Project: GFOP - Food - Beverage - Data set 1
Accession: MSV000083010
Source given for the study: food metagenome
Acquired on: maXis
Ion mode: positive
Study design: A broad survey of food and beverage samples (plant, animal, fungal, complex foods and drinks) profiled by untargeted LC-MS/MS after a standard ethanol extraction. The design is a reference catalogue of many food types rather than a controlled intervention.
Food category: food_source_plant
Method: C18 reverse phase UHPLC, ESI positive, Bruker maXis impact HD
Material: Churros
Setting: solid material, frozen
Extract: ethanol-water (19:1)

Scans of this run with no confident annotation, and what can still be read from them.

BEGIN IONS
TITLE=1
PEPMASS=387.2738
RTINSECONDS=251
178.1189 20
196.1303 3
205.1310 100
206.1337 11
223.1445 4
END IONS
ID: Ion formula probably C20H36N4NaO2+. A better scan would help confirm this.

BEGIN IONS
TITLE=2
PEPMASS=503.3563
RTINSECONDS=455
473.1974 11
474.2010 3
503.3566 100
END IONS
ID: Ion formula probably C25H52NaO8+. Another ion of the same compound would help confirm this.

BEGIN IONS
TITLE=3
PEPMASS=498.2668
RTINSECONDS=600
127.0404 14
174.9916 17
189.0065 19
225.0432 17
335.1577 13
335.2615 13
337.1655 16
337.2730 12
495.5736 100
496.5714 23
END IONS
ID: Unassigned.

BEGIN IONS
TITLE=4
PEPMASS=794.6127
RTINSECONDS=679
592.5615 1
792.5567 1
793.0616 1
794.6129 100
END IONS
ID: Ion formula C44H85NNaO9+; adduct and structure open. Another ion of the same compound would help confirm this.

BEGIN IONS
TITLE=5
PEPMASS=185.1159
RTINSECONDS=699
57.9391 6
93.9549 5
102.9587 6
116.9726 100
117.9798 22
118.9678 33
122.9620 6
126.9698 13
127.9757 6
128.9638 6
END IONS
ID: Likely inorganic or metal-containing ion. Confidence 0.80.
